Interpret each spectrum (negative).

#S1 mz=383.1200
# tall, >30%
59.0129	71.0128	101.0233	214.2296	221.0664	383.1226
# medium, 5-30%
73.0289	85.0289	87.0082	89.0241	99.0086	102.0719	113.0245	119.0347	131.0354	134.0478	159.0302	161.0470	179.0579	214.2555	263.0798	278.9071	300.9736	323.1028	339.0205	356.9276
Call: Precursor loses C6H10O5 to 221.0664, C12H20O10 to 59.0129. Elutes at 1.6 min. Collision energy 40.

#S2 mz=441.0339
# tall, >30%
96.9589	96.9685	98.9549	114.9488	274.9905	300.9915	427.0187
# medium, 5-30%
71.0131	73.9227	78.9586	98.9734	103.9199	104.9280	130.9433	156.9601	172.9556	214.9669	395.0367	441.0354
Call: Likely inorganic or metal-containing ion. Elutes at 1.6 min. Collision energy 40.

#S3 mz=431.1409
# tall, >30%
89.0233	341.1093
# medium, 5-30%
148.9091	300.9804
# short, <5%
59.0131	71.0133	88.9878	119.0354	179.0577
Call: Best ion formula, uncertain: C15H27O14-. This ion alone may not settle the call. Elutes at 1.6 min. Collision energy 40.
Annotated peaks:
  m/z 59.0131 C2H3O2-
  m/z 89.0233 C3H5O3-

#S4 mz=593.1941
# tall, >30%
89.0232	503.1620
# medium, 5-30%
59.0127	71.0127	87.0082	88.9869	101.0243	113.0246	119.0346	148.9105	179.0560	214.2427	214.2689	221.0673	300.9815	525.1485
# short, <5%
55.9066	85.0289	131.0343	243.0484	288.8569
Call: Best ion formula, uncertain: C21H37O19-. Elutes at 1.6 min. Collision energy 40.

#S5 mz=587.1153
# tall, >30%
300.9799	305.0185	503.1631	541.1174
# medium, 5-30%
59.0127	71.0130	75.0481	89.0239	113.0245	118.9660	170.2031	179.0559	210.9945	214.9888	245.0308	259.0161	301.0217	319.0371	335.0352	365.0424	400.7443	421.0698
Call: Not annotated. Elutes at 1.6 min. Collision energy 40.

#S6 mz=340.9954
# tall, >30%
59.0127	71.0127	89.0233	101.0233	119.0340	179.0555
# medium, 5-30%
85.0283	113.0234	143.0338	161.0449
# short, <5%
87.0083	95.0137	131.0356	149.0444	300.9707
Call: Ranked ion formulas (unconfirmed): C8H11N2O9P2- 0.21. The spectrum may be mixed. Elutes at 1.6 min. Collision energy 40.

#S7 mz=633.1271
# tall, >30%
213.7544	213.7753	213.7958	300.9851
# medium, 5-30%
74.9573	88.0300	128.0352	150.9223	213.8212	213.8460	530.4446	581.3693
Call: Likely inorganic or metal-containing ion. Elutes at 1.6 min. Collision energy 40.

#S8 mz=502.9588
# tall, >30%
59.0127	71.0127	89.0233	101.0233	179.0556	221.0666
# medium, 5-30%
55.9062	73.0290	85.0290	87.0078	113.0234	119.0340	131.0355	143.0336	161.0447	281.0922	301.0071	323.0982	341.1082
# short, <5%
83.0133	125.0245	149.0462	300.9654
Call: Not annotated. The spectrum may be mixed. Elutes at 1.6 min. Collision energy 40.

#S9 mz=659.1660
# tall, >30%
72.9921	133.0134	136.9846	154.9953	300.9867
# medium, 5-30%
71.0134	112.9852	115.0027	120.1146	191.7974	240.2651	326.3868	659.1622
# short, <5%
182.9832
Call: C22H36NaO21-; most likely C21H36O19 as [M-H+HCOONa]-. No structure assigned. This ion alone may not settle the call. Elutes at 1.7 min. Collision energy 40.
Annotated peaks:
  m/z 71.0134 C3H3O2-
  m/z 72.9921 C2HO3-
  m/z 112.9852 C2H2NaO4-
  m/z 115.0027 C4H3O4-
  m/z 133.0134 C4H5O5-
  m/z 136.9846 C4H2NaO4-
  m/z 154.9953 C4H4NaO5-
  m/z 300.9867 C3H9O16-
  m/z 659.1622 C22H36NaO21- precursor

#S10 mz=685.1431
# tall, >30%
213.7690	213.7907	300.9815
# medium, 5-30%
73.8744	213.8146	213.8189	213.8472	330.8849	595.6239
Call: Likely inorganic or metal-containing ion. Elutes at 1.7 min. Collision energy 40.

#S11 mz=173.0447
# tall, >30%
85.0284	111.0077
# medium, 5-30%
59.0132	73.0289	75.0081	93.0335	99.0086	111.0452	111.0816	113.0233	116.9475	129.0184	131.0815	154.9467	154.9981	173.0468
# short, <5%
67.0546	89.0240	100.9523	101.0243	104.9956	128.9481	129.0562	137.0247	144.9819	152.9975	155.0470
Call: Best ion formula, uncertain: C7H9O5-. The spectrum may be mixed. Elutes at 1.7 min. Collision energy 40.
Annotated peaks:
  m/z 59.0132 C2H3O2-
  m/z 73.0289 C3H5O2-
  m/z 75.0081 C2H3O3- loss of C5H6O2
  m/z 85.0284 C4H5O2- loss of C3H4O3
  m/z 89.0240 C3H5O3- loss of C4H4O2
  m/z 93.0335 C6H5O- loss of CH4O4
  m/z 99.0086 C4H3O3- loss of C3H6O2
  m/z 111.0077 C5H3O3- loss of C2H6O2
  m/z 111.0452 C6H7O2- loss of CH2O3
  m/z 113.0233 C5H5O3- loss of C2H4O2
  m/z 129.0184 C5H5O4- loss of C2H4O

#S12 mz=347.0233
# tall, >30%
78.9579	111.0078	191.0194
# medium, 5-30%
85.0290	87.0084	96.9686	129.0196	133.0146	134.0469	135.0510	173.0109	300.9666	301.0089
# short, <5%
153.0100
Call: Probably not a sample metabolite as such: magnesium adduct ion, MgC8H16O11Cl-. Elutes at 1.7 min. Collision energy 40.

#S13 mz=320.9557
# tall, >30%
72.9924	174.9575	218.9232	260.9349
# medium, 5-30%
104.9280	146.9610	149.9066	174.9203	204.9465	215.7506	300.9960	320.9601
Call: Likely inorganic or metal-containing ion. Elutes at 1.8 min. Collision energy 40.

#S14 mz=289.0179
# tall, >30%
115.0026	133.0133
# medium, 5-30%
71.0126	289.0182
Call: Best ion formula, uncertain: C10H9O10-. Elutes at 1.8 min. Collision energy 40.
Annotated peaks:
  m/z 71.0126 C3H3O2-
  m/z 115.0026 C4H3O4-
  m/z 133.0133 C4H5O5-
  m/z 289.0182 C10H9O10- precursor
Chance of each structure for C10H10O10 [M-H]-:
  O=CCC1(O)CC(=O)OC(C(=O)O)CC(=O)OOC1=O (0.10)
  1,4,7,10,13-pentaoxacyclopentadecane-2,5,8,11,14-pentone, O=C1COC(=O)COC(=O)COC(=O)COC(=O)CO1 (0.04)
  not listed (0.86)

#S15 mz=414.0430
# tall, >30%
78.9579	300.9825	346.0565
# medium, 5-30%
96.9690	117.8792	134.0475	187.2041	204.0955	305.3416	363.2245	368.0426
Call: Best ion formula, uncertain: C11H14N5NaO9P-. Class: Purine nucleotides. This ion alone may not settle the call. Elutes at 1.8 min. Collision energy 40.
Annotated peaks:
  m/z 78.9579 O3P-
  m/z 96.9690 H2O4P-
  m/z 300.9825 C7H7N2NaO8P-

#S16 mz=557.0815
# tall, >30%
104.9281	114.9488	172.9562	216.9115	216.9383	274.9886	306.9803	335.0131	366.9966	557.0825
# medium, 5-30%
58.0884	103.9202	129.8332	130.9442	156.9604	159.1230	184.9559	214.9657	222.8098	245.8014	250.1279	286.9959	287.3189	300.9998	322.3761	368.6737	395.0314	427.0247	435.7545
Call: Likely inorganic or metal-containing ion. A better scan would help confirm this. Elutes at 1.8 min. Collision energy 40.

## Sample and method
Sample origin: Triticum aestivum
Instrument: Thermo Q Exactive HF-X Orbitrap
Preparation in this study: Grains (100 mg) ground in liquid nitrogen, extracted with 80% methanol, diluted to 53% methanol. Hypersil Gold C18 column, 12-min gradient, Q Exactive HF-X, positive and negative polarity.
Material: grain
Method: negative polarity, C18
Extract: 80% methanol
Strain: Zhengmai 7698
This injection: cultivar: ZM7698
Study: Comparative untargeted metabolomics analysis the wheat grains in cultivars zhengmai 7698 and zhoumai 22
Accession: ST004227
